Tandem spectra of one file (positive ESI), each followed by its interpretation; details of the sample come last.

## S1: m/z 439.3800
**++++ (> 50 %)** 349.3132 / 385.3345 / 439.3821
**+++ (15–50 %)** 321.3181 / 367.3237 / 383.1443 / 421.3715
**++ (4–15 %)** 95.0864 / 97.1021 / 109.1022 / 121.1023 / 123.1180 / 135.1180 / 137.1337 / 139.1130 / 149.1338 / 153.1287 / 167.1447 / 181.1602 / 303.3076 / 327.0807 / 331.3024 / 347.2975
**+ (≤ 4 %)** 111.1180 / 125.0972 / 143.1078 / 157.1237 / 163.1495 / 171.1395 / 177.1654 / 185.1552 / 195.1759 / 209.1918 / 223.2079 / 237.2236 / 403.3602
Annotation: Small ions: 153.1287 C10H17O+, 149.1338 C11H17+, 135.1180 C10H15+, 123.1180 C9H15+, 121.1023 C9H13+, 109.1022 C8H13+, 97.1021 C7H13+, 95.0864 C7H11+. No confident formula. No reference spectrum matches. Elutes at 61.0 min.

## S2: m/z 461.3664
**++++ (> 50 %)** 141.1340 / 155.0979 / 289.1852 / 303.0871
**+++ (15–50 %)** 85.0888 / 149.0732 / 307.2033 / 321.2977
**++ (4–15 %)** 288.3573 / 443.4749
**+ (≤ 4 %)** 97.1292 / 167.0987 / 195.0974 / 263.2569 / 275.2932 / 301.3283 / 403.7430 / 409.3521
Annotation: Best ion formula, uncertain: C29H49O4+. This scan alone may not settle the call. Some main peaks are unassigned, so the spectrum may be mixed. Elutes at 61.2 min.

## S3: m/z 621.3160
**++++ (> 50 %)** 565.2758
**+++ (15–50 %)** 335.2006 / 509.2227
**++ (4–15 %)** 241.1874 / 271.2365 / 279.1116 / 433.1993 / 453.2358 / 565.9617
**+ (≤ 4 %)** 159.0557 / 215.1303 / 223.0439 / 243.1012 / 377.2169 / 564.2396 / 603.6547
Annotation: Composition C33H51O7P2+; not identified further. This scan alone may not settle the call. Some main peaks are unassigned, so the spectrum may be mixed. Elutes at 61.8 min.

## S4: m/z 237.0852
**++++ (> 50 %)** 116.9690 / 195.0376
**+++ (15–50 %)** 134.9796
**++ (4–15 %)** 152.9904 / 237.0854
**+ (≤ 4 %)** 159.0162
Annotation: Likely calcium adduct ion: CaC8H21O3S+. Elutes at 60.9 min.

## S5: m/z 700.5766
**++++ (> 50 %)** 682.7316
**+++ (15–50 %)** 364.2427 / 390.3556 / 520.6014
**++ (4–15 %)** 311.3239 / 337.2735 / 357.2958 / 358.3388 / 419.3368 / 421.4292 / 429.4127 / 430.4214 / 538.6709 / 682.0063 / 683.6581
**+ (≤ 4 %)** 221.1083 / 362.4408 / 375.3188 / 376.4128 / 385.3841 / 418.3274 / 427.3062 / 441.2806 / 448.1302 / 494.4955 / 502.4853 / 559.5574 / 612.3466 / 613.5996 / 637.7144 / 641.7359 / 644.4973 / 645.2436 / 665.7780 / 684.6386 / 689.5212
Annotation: Best ion formula, uncertain: C40H78NO8+. This scan alone may not settle the call. Some main peaks are unassigned, so the spectrum may be mixed. Elutes at 61.9 min.

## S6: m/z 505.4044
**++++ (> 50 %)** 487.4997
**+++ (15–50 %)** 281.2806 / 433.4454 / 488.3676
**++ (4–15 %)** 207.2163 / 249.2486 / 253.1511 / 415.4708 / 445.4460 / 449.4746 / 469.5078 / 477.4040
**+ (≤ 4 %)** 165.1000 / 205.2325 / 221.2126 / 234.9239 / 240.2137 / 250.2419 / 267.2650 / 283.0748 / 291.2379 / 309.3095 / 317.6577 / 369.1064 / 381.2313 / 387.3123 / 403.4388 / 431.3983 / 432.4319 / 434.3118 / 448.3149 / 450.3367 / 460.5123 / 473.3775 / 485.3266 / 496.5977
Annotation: Best ion formula, uncertain: C30H53N2O4+. This scan alone may not settle the call. Elutes at 60.7 min.

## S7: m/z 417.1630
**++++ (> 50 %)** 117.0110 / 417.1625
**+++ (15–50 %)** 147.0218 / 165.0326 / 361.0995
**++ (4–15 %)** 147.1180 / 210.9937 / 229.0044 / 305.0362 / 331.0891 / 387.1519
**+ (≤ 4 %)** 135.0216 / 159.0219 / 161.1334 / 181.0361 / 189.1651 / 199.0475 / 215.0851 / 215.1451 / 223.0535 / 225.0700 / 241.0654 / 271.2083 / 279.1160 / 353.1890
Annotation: [M+H]+ of C19H30O6P2; a weak lead is CC(C)(C)c1ccc(OP2OCC3(COP(O)OC3)CO2)c(C(C)(C)C)c1 or something close to it. Elutes at 61.4 min.
Ranked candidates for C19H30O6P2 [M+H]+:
35% CC(C)(C)c1ccc(OP2OCC3(COP(O)OC3)CO2)c(C(C)(C)C)c1
3% CC(C)(C)c1cccc(C(C)(C)C)c1OP1OCC2(COP(O)OC2)CO1 (in silico)
62% none of these
Assigned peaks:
m/z 147.0218 C5H8O3P+
m/z 147.1180 C11H15+
m/z 210.9937 C5H9O5P2+
m/z 229.0044 C5H11O6P2+
m/z 305.0362 C11H15O6P2+
m/z 331.0891 C14H21O5P2+ (C5H10O lost)
m/z 361.0995 C15H23O6P2+ (C4H8 lost)
m/z 387.1519 C18H29O5P2+ (CH2O lost)
m/z 417.1625 C19H31O6P2+ (precursor)

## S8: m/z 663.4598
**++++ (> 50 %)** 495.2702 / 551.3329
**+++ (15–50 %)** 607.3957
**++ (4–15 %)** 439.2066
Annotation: [M+H]+ of C42H63O4P, probably Tris(2,4-di-tert-butylphenyl)phosphate, CC(C)(C)c1ccc(OP(=O)(Oc2ccc(C(C)(C)C)cc2C(C)(C)C)Oc2ccc(C(C)(C)C)cc2C(C)(C)C)c(C(C)(C)C)c1. Likely class: Organic phosphoric acids and derivatives. Elutes at 61.7 min.
Ranked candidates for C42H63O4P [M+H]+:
80% Tris(2,4-di-tert-butylphenyl)phosphate, CC(C)(C)c1ccc(OP(=O)(Oc2ccc(C(C)(C)C)cc2C(C)(C)C)Oc2ccc(C(C)(C)C)cc2C(C)(C)C)c(C(C)(C)C)c1
4% tris(3,5-ditert-butylphenyl) phosphate, CC(C)(C)c1cc(OP(=O)(Oc2cc(C(C)(C)C)cc(C(C)(C)C)c2)Oc2cc(C(C)(C)C)cc(C(C)(C)C)c2)cc(C(C)(C)C)c1
16% none of these
Assigned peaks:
m/z 439.2066 C26H32O4P+
m/z 495.2702 C30H40O4P+
m/z 551.3329 C34H48O4P+
m/z 607.3957 C38H56O4P+ (C4H8 lost)

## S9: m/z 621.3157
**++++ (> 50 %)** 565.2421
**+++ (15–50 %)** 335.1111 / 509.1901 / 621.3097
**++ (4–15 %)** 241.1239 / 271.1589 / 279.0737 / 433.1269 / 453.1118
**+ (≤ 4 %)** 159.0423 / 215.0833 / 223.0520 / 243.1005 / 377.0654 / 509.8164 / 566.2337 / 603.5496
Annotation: Composition C33H51O7P2+; not identified further. This scan alone may not settle the call. Some main peaks are unassigned, so the spectrum may be mixed. Elutes at 60.8 min.

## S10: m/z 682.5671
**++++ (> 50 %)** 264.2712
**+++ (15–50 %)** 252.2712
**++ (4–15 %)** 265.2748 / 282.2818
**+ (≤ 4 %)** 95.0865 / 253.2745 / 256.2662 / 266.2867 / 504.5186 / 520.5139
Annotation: Likely the lipid HexCer 34:1;O2 (C40H77NO8, [M+H-H2O]+). Elutes at 61.9 min.
Assigned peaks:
m/z 252.2712 C17H34N+
m/z 264.2712 C18H34N+
m/z 282.2818 C18H36NO+

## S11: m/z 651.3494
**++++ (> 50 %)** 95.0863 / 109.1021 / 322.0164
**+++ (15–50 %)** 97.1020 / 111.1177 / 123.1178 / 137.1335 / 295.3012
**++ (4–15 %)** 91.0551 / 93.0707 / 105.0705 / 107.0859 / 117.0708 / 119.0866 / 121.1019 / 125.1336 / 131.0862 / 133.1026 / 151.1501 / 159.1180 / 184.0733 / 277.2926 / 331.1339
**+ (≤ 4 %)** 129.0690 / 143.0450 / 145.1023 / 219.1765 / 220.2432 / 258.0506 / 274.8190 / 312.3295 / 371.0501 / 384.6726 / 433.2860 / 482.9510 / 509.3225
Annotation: Small ions: 151.1501 C11H19+, 137.1335 C10H17+, 131.0862 C10H11+, 125.1336 C9H17+, 123.1178 C9H15+, 121.1019 C9H13+, 119.0866 C9H11+, 117.0708 C9H9+, 111.1177 C8H15+, 109.1021 C8H13+, 105.0705 C8H9+, 97.1020 C7H13+, 95.0863 C7H11+, 93.0707 C7H9+, 91.0551 C7H7+. Formula candidates: C40H47N2O6+ (score 0.09, explains 97%). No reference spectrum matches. Elutes at 61.2 min.

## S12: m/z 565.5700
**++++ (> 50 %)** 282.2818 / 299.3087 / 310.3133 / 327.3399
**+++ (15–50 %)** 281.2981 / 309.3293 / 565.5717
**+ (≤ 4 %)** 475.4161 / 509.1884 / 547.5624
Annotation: [M+H]+ of C36H72N2O2; probably N-[2-(hexadecanoylamino)ethyl]octadecanamide, CCCCCCCCCCCCCCCCCC(=O)NCCNC(=O)CCCCCCCCCCCCCCC or a near isomer. Likely class: Fatty Acyls. Elutes at 61.7 min.
Ranked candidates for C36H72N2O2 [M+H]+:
73% N-[2-(hexadecanoylamino)ethyl]octadecanamide, CCCCCCCCCCCCCCCCCC(=O)NCCNC(=O)CCCCCCCCCCCCCCC
27% none of these
Assigned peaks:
m/z 281.2981 C18H37N2+
m/z 282.2818 C18H36NO+
m/z 299.3087 C18H39N2O+
m/z 309.3293 C20H41N2+
m/z 310.3133 C20H40NO+
m/z 327.3399 C20H43N2O+
m/z 565.5717 C36H73N2O2+ (precursor)

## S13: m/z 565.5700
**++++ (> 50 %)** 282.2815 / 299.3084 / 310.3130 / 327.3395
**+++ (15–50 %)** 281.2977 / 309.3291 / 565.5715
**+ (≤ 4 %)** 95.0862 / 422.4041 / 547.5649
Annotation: [M+H]+ of C36H72N2O2; probably N-[2-(hexadecanoylamino)ethyl]octadecanamide, CCCCCCCCCCCCCCCCCC(=O)NCCNC(=O)CCCCCCCCCCCCCCC or a near isomer. Likely class: Fatty Acyls. Elutes at 60.7 min.
Ranked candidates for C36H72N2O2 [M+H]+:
73% N-[2-(hexadecanoylamino)ethyl]octadecanamide, CCCCCCCCCCCCCCCCCC(=O)NCCNC(=O)CCCCCCCCCCCCCCC
27% none of these
Assigned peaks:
m/z 281.2977 C18H37N2+
m/z 282.2815 C18H36NO+
m/z 299.3084 C18H39N2O+
m/z 309.3291 C20H41N2+
m/z 310.3130 C20H40NO+
m/z 327.3395 C20H43N2O+
m/z 565.5715 C36H73N2O2+ (precursor)

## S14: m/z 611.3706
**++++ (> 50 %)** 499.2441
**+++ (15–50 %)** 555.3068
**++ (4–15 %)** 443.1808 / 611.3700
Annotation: Best ion formula, uncertain: C40H52O3P+. Elutes at 61.1 min.
Ranked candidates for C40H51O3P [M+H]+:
10% CC(C)(C)c1ccc(OP(Oc2ccc(-c3ccccc3)cc2)Oc2ccc(C(C)(C)C)cc2C(C)(C)C)c(C(C)(C)C)c1 (in silico)
90% none of these
Assigned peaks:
m/z 443.1808 C28H28O3P+
m/z 499.2441 C32H36O3P+
m/z 555.3068 C36H44O3P+ (C4H8 lost)
m/z 611.3700 C40H52O3P+ (precursor)

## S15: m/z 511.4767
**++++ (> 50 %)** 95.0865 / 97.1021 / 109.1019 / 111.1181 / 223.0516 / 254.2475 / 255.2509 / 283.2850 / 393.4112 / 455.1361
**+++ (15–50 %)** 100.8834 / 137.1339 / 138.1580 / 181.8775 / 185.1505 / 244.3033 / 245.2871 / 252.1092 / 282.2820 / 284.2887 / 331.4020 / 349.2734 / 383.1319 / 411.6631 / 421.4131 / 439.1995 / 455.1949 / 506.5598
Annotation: Composition C32H63O4+; not identified further. Elutes at 61.7 min.

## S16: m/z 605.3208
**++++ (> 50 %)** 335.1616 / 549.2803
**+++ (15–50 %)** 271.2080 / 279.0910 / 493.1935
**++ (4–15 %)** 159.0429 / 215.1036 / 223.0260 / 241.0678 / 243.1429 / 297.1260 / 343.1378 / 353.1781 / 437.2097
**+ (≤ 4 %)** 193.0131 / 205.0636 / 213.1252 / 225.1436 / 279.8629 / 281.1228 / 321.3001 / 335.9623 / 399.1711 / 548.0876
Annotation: Composition C33H51O6P2+; not identified further. This scan alone may not settle the call. Elutes at 61.8 min.

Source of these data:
Sample origin: Mus musculus
Instrument: LTQ Orbitrap Velos
Preparation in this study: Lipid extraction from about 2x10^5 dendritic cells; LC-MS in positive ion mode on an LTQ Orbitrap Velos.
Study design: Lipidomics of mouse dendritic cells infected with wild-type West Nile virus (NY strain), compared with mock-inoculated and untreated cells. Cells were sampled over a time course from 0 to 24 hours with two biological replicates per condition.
This injection: material: dendritic cells; time: 0 h; method: lipidomics, positive mode, LTQ Orbitrap Velos; treatment: untreated
Dataset: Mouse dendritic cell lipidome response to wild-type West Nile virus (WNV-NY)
